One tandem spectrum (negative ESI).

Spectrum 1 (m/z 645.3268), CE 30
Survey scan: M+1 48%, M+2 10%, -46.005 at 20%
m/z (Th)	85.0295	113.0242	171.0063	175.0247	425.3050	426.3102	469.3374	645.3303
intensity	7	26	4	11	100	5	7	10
Tentative composition C35H49O11-. Confidence 0.51. It comes off at 5.3 min.
Assigned peaks: 85.0295 = C4H5O2- | 113.0242 = C5H5O3- | 175.0247 = C6H7O6- | 425.3050 = C28H41O3- | 645.3303 = C35H49O11- precursor

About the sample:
Species: Mus musculus
Instrument: Thermo Orbitrap Exploris 120
Run details: time: 8 weeks; strain: C57BL/6J; extract: 80% methanol-water; treatment: sodium fluoride (gavage); material: ileal contents; dose: 24 mg/kg
Title: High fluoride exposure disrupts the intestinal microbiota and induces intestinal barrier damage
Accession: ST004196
